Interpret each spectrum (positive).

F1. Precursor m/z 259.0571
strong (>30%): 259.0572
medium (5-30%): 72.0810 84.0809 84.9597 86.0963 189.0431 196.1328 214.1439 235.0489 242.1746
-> No confident match or formula. Elutes at 108 s.

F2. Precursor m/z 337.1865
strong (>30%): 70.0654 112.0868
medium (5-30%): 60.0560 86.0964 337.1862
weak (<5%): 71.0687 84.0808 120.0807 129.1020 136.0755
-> Best ion formula, uncertain: C16H25N4O4+. This ion alone may not settle the call. Confidence 0.66. Elutes at 109 s.

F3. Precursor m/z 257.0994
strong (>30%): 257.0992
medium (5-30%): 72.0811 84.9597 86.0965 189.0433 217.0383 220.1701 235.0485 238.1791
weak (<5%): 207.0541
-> Fragments with one fitting formula: 86.0965 C5H12N+, 72.0811 C4H10N+. Elutes at 110 s.

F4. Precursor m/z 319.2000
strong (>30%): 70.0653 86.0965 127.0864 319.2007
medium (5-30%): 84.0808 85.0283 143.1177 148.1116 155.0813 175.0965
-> Fragments with one fitting formula: 86.0965 C5H12N+, 85.0283 C4H5O2+, 70.0653 C4H8N+. Candidate ion formulas, none certain: C18H27N2O3+ (score 0.18, explains 90%). Elutes at 110 s.

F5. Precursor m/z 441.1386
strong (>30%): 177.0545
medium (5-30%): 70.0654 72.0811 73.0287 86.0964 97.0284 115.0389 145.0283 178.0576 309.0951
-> Fragments with one fitting formula: 86.0964 C5H12N+, 72.0811 C4H10N+, 70.0654 C4H8N+. Elutes at 111 s.

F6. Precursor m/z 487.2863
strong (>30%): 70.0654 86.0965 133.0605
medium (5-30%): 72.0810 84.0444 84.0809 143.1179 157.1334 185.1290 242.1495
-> Likely formula C21H38N6O7 ([M+H]+, ion C21H39N6O7+). Confidence 0.77. Elutes at 112 s.

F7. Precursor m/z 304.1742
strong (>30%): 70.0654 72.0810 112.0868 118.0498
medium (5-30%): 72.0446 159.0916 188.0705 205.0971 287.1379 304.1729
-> Fragments with one fitting formula: 118.0498 C4H8NO3+, 72.0810 C4H10N+, 70.0654 C4H8N+. Elutes at 112 s.

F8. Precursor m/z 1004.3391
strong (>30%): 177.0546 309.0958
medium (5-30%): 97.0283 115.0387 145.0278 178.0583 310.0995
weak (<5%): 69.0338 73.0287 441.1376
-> Likely formula C40H58O28 ([M+NH4]+, ion C40H62NO28+). Confidence 0.74. Elutes at 113 s.

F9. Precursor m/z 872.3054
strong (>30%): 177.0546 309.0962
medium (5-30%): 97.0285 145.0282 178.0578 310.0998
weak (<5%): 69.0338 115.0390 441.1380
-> Likely formula C35H50O24 ([M+NH4]+, ion C35H54NO24+). Likely class: Cinnamic acids and derivatives. Confidence 0.90. Elutes at 115 s.

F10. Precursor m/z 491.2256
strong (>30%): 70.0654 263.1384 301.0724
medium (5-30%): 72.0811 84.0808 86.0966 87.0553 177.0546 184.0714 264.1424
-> Likely formula C22H30N6O7 ([M+H]+, ion C22H31N6O7+). Likely class: Polypeptides. Confidence 0.90. Elutes at 116 s.
Candidates for C22H30N6O7 [M+H]+, with the chance of each: NC(=O)CC(N)C(=O)NC(CC(N)=O)C(=O)N1CCCC1C(=O)NC(Cc1ccccc1)C(=O)O (in silico), p=0.21; none of these, p=0.79

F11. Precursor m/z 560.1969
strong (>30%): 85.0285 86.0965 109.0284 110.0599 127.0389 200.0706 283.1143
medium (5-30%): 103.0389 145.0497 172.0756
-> Best ion formula, uncertain: C24H34NO14+. Confidence 0.70. Elutes at 116 s.

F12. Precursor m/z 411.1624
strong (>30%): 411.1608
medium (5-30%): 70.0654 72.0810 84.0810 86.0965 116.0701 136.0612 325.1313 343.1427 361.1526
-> Fragments with one fitting formula: 86.0965 C5H12N+, 72.0810 C4H10N+, 70.0654 C4H8N+. Elutes at 116 s.

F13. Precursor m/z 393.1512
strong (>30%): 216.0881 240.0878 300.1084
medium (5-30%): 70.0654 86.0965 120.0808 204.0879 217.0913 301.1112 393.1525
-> Tentatively COC(=O)NC(C(=O)OC)C(O)Cc1c(C)nc2n(C)c3nc[nH]c3c(=O)n12 (C16H20N6O6, [M+H]+). Likely class: Carboxylic acids and derivatives. Confidence 0.65. Elutes at 117 s.
Candidates for C16H20N6O6 [M+H]+, with the chance of each: COC(=O)NC(C(=O)OC)C(O)Cc1c(C)nc2n(C)c3nc[nH]c3c(=O)n12, p=0.65; COC(=O)NC(CC(O)c1c(C)nc2n(C)c3nc[nH]c3c(=O)n12)C(=O)OC (in silico), p=0.03; none of these, p=0.32

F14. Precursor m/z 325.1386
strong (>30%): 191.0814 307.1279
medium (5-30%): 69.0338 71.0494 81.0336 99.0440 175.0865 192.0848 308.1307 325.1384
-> Losses from the precursor: H2O to 307.1279. Likely Quinoxalinedione + 2Methyl +, Cc1cc2[nH]c(=O)c(=O)n(CC(O)C(O)C(O)CO)c2cc1C (C15H20N2O6, [M+H]+). Likely class: Diazanaphthalenes. Confidence 0.84. Elutes at 119 s.
Candidates for C15H20N2O6 [M+H]+, with the chance of each: Quinoxalinedione + 2Methyl +, Cc1cc2[nH]c(=O)c(=O)n(CC(O)C(O)C(O)CO)c2cc1C, p=0.84; none of these, p=0.16

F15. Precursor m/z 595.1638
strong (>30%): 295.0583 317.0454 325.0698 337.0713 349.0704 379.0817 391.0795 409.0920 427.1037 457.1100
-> No annotation. Elutes at 121 s.

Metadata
Organism or sample type: Mus musculus
Acquired on: Q Exactive
Sample: material: feces; method: C18 UHPLC, Q Exactive, positive mode; strain: C57BL/6N
Project: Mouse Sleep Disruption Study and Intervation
Keywords: Sleep Disruption
